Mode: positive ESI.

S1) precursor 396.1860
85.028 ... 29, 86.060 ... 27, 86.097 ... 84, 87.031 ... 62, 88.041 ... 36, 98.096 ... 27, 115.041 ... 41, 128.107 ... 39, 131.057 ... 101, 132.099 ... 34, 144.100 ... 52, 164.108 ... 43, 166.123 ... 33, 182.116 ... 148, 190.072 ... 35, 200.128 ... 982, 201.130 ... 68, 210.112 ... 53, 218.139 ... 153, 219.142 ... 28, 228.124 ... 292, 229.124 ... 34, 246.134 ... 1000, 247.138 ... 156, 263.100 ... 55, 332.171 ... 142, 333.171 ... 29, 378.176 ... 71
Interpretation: C16H30NO10+; most likely C16H29NO10 as [M+H]+. No structure assigned. Estimated probability 0.81. Retention time: 0.9 min.
Peak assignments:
- 378.176 = C16H28NO9+
- 332.171 = C15H26NO7+
- 246.134 = C11H20NO5+
- 228.124 = C11H18NO4+
- 218.139 = C10H20NO4+
- 210.112 = C11H16NO3+
- 200.128 = C10H18NO3+
- 86.097 = C5H12N+

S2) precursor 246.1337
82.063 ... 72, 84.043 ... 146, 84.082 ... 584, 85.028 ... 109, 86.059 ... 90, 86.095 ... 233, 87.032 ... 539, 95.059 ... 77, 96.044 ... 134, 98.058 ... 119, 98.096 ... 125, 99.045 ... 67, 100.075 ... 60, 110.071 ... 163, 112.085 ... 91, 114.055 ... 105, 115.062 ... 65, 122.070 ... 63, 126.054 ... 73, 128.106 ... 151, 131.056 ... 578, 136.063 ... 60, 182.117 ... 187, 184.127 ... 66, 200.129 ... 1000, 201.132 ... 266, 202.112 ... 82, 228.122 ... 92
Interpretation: Composition C11H20NO5+; not identified further. A better scan would help confirm this. Retention time: 0.9 min.

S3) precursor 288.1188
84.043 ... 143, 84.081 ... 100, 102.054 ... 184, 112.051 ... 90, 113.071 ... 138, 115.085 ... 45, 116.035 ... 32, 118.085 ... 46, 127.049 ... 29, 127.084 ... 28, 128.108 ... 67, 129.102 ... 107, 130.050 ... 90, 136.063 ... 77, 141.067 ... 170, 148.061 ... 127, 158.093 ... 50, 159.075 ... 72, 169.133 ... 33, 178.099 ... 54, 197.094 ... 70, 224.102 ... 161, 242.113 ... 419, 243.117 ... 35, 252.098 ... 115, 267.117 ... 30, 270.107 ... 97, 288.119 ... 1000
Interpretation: C11H18N3O6+; most likely C11H17N3O6 as [M+H]+. No structure assigned. Estimated probability 0.74. Retention time: 1.0 min.
Peak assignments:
- 288.119 = C11H18N3O6+ precursor
- 270.107 = C11H16N3O5+
- 252.098 = C11H14N3O4+
- 242.113 = C10H16N3O4+
- 224.102 = C10H14N3O3+
- 169.133 = C9H17N2O+
- 159.075 = C6H11N2O3+
- 148.061 = C5H10NO4+
- 136.063 = C7H8N2O+•
- 130.050 = C5H8NO3+
- 129.102 = C6H13N2O+
- 128.108 = C7H14NO+
- 118.085 = C5H12NO2+
- 116.035 = C4H6NO3+
- 113.071 = C5H9N2O+
- 112.051 = C4H6N3O+
- 102.054 = C4H8NO2+
- 84.081 = C5H10N+
Possible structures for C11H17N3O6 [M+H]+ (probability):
- 2-[(2-oxopiperidin-3-yl)carbamoylamino]pentanedioic acid, O=C(O)CCC(NC(=O)NC1CCCNC1=O)C(=O)O: 32%
- not listed: 68%

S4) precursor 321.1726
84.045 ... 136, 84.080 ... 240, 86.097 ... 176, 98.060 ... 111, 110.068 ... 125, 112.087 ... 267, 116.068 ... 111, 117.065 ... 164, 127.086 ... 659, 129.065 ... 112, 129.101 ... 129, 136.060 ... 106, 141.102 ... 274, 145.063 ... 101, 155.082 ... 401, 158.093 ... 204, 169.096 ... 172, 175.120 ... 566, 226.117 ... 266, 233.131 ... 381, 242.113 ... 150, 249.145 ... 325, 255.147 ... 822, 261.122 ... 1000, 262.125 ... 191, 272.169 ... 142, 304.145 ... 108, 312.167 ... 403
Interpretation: Precursor loses NH3 to 304.145. Low-mass fragments fit 141.102 C7H13N2O+, 117.065 C4H9N2O2+, 98.060 C5H8NO+, 86.097 C5H12N+, 84.080 C5H10N+, 84.045 C4H6NO+. Often a marker: 86.097 (leucine or isoleucine immonium), 84.080 (lysine or pipecolate immonium); isomers are possible. No confident formula. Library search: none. Retention time: 1.0 min.

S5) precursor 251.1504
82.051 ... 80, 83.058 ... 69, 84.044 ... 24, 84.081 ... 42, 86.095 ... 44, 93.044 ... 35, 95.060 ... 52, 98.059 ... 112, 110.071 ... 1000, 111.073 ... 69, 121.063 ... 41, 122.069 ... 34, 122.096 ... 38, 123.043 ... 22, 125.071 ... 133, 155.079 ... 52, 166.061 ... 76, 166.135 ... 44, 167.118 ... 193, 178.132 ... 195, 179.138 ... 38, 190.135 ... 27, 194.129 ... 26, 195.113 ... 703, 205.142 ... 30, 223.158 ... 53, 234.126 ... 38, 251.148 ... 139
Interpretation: C12H19N4O2+; most likely C12H18N4O2 as [M+H]+. No structure assigned. Estimated probability 0.83. Retention time: 1.0 min.
Peak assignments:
- 251.148 = C12H19N4O2+ precursor
- 195.113 = C10H15N2O2+
- 167.118 = C9H15N2O+
- 166.135 = C9H16N3+
- 166.061 = C7H8N3O2+
- 125.071 = C6H9N2O+
- 110.071 = C5H8N3+
- 95.060 = C5H7N2+
- 84.081 = C5H10N+
Possible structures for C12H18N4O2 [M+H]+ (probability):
- Cyclo(histidyl-leucyl), CC(C)CC1NC(=O)C(Cc2cnc[nH]2)NC1=O: 37%
- not listed: 63%

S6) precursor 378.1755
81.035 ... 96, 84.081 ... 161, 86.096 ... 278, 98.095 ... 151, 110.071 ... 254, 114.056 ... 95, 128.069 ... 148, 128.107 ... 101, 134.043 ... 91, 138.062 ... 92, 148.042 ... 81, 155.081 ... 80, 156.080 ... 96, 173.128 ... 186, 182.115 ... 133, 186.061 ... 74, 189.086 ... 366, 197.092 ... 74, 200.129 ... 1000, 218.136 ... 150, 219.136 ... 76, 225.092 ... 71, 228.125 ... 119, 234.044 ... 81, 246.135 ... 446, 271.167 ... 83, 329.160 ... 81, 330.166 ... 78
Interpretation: Ion formula probably C16H28NO9+. A better scan would help confirm this. Estimated probability 0.78. Retention time: 1.0 min.
Peak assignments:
- 246.135 = C11H20NO5+
- 200.129 = C10H18NO3+
- 186.061 = C4H12NO7+
- 156.080 = C11H10N+
- 128.107 = C7H14NO+
- 114.056 = C5H8NO2+
- 86.096 = C5H12N+
- 84.081 = C5H10N+

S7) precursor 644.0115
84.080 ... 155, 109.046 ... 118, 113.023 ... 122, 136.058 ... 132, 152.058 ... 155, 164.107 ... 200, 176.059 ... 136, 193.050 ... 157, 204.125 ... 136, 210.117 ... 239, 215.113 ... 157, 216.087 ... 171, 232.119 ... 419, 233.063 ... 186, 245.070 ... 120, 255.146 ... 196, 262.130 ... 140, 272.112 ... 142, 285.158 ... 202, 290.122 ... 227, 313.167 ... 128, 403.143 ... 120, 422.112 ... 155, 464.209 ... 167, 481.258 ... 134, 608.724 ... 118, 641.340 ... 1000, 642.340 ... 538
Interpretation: Low-mass fragments fit 113.023 C5H5O3+. No confident formula. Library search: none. Retention time: 1.0 min.

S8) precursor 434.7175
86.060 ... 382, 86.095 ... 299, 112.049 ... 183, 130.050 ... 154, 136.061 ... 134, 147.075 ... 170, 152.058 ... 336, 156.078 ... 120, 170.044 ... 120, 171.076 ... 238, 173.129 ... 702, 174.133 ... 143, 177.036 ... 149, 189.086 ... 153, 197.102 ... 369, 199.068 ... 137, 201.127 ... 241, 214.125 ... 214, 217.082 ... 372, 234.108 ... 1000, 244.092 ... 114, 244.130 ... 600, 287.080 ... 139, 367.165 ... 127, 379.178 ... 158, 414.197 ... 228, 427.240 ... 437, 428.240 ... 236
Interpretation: Low-mass fragments fit 171.076 C7H11N2O3+, 130.050 C5H8NO3+, 86.060 C4H8NO+. No confident formula. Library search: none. Retention time: 1.0 min.

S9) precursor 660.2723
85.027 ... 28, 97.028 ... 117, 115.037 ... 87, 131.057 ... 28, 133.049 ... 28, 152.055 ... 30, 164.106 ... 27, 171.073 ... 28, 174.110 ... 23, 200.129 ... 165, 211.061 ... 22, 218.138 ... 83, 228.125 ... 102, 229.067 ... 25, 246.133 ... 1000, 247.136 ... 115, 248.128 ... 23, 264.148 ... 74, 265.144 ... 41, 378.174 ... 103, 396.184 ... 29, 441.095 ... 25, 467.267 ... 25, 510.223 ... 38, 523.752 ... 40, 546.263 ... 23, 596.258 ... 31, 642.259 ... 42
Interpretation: No confident formula. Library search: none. Retention time: 1.0 min.

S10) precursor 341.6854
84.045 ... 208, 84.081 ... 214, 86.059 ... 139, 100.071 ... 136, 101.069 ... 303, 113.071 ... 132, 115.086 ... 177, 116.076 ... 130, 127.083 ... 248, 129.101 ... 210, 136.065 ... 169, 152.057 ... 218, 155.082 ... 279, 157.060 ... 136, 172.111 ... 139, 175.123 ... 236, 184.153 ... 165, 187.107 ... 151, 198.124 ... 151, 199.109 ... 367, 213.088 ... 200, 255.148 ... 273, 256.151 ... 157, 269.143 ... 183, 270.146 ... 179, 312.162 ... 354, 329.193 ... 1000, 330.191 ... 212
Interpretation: Low-mass fragments fit 115.086 C5H11N2O+, 113.071 C5H9N2O+, 86.059 C4H8NO+, 84.081 C5H10N+, 84.045 C4H6NO+. Often a marker: 84.081 (lysine or pipecolate immonium), 84.045 (glutamate or glutamine fragment); isomers are possible. No confident formula. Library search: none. Retention time: 1.0 min.

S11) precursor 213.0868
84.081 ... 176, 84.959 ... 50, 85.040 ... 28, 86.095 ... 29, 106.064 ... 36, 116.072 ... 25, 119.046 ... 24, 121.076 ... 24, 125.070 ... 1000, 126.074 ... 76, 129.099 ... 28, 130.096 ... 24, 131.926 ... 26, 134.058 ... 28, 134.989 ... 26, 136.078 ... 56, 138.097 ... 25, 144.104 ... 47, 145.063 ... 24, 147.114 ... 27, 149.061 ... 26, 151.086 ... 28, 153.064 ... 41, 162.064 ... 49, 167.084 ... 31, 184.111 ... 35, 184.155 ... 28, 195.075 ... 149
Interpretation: C9H13N2O4+; most likely C9H12N2O4 as [M+H]+. No structure assigned. Estimated probability 0.77. Retention time: 1.0 min.
Peak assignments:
- 125.070 = C6H9N2O+
- 84.081 = C5H10N+
Possible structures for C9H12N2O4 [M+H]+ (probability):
- O=C(O)CC1NC(=O)C2CCCN2C1=O: 20%
- not listed: 80%

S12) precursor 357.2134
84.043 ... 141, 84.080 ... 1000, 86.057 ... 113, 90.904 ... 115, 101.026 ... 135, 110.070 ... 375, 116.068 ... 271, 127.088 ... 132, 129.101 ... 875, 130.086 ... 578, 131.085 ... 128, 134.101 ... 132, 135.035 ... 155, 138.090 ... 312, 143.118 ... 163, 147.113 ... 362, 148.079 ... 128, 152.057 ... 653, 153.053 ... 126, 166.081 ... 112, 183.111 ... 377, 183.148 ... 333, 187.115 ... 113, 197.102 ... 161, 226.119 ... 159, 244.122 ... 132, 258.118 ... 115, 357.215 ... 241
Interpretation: Ion formula probably C16H29N4O5+. A better scan would help confirm this. Estimated probability 0.75. Retention time: 1.0 min.
Peak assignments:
- 357.215 = C16H29N4O5+ precursor
- 244.122 = C14H16N2O2+•
- 226.119 = C10H16N3O3+
- 183.148 = C10H19N2O+
- 153.053 = C6H7N3O2+•
- 152.057 = C7H8N2O2+•
- 147.113 = C6H15N2O2+
- 143.118 = C7H15N2O+
- 131.085 = C10H11+
- 130.086 = C6H12NO2+
- 129.101 = C6H13N2O+
- 110.070 = C5H8N3+
- 84.080 = C5H10N+
- 84.043 = C4H6NO+

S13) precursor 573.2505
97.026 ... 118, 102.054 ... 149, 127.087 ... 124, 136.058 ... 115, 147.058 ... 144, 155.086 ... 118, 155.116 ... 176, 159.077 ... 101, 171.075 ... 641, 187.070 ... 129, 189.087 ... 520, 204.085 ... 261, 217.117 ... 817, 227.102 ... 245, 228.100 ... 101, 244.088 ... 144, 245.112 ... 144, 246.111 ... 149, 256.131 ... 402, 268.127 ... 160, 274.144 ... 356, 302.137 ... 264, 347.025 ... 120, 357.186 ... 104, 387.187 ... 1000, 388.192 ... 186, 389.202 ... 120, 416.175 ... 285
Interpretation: C23H37N6O11+; most likely C23H36N6O11 as [M+H]+. No structure assigned. A better scan would help confirm this. Estimated probability 0.90. Retention time: 1.0 min.
Peak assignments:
- 347.025 = C10H9N3O11+•
- 274.144 = C16H20NO3+
- 245.112 = C10H17N2O5+
- 227.102 = C10H15N2O4+
- 217.117 = C9H17N2O4+
- 187.070 = C5H9N5O3+•
- 171.075 = C5H9N5O2+•
- 159.077 = C6H11N2O3+
- 155.086 = C12H11+
- 127.087 = C6H11N2O+
- 102.054 = C4H8NO2+
Possible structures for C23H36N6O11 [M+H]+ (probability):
- CC(O)C(NC(=O)C1CCCN1C(=O)CNC(=O)C1CC(O)CN1C(=O)C(CCC(=O)O)NC(=O)CN)C(=O)O (in silico): 13%
- not listed: 87%

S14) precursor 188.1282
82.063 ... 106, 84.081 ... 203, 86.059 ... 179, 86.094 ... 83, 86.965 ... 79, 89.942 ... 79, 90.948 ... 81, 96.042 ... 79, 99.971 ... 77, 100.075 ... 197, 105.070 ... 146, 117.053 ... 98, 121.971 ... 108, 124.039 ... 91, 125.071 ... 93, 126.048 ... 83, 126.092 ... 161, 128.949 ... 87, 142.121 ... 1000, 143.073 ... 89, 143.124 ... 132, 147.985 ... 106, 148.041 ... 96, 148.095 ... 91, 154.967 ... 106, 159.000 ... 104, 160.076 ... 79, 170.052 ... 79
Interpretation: Composition C9H18NO3+; not identified further. Retention time: 1.0 min.

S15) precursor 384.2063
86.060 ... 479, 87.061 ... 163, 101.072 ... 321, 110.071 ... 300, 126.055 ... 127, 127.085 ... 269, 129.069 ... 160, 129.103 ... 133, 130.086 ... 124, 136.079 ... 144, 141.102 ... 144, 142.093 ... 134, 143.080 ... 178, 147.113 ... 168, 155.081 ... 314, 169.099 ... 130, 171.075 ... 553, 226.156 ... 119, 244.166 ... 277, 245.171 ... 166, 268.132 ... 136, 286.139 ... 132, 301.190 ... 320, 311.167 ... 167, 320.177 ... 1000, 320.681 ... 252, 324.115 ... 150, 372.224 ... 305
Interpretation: Low-mass fragments fit 147.113 C6H15N2O2+, 129.069 C10H9+, 126.055 C6H8NO2+, 86.060 C4H8NO+. No confident formula. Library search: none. Retention time: 1.1 min.

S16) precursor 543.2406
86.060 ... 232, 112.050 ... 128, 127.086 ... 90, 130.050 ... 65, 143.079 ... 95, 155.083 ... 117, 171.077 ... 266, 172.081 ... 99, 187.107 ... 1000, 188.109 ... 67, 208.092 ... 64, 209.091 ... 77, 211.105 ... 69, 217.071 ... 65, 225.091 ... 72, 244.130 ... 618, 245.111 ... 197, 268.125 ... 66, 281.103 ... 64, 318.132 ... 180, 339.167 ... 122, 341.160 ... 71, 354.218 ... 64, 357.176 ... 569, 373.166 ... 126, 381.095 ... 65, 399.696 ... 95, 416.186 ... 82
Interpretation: C22H35N6O10+; most likely C22H34N6O10 as [M+H]+. No structure assigned. A better scan would help confirm this. Estimated probability 0.86. Retention time: 1.1 min.
Peak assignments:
- 354.218 = C21H28N3O2+
- 341.160 = C17H25O7+
- 268.125 = C7H18N5O6+
- 245.111 = C8H15N5O4+•
- 244.130 = C10H18N3O4+
- 225.091 = C15H13O2+
- 209.091 = C10H13N2O3+
- 187.107 = C8H15N2O3+
- 171.077 = C7H11N2O3+
- 130.050 = C5H8NO3+
- 127.086 = C6H11N2O+
- 112.050 = C4H6N3O+
- 86.060 = C4H8NO+

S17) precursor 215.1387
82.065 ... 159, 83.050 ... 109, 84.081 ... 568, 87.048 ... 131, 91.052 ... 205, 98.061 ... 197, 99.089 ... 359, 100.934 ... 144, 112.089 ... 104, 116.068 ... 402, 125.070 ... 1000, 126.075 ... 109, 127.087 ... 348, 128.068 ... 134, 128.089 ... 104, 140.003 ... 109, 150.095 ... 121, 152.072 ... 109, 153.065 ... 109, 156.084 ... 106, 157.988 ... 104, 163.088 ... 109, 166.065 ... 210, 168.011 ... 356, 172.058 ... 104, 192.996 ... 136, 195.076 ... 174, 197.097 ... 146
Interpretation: Ion formula probably C10H19N2O3+. Retention time: 1.1 min.

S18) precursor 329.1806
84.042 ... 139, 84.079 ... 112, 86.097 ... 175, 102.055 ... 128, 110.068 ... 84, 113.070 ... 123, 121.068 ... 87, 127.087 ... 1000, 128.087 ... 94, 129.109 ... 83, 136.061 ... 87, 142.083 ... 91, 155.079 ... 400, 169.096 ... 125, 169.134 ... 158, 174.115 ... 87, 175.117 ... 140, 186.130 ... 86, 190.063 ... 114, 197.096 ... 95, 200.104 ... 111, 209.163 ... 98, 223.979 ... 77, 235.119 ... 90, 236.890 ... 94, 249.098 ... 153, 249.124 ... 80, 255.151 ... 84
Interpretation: Ion formula probably C14H25N4O5+. A better scan would help confirm this. Estimated probability 0.87. Retention time: 1.1 min.
Peak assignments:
- 249.124 = C13H17N2O3+
- 249.098 = C11H13N4O3+
- 235.119 = C11H15N4O2+
- 190.063 = C11H10O3+•
- 169.134 = C9H17N2O+
- 136.061 = C4H10NO4+
- 127.087 = C6H11N2O+
- 102.055 = C4H8NO2+
- 86.097 = C5H12N+

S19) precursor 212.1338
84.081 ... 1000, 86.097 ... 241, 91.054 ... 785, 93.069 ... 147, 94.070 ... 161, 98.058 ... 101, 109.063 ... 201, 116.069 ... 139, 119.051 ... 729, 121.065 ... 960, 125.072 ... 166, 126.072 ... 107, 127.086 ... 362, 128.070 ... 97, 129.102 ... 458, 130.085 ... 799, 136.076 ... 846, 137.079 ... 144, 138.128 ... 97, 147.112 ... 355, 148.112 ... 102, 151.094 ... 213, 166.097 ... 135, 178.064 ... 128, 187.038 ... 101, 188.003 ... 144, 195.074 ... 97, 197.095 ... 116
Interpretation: Low-mass fragments fit 138.128 C9H16N+. No confident formula. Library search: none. Retention time: 1.1 min.

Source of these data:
Sample origin: Cutibacterium acnes
Instrument: maXis
Extract: methanol
Method: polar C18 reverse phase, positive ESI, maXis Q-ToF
Material: bacterial culture
Strain: Propionibacterium acnes HL007PA1
Time: 72 h anaerobic incubation
Medium: fecal culture medium with bile salts
Study: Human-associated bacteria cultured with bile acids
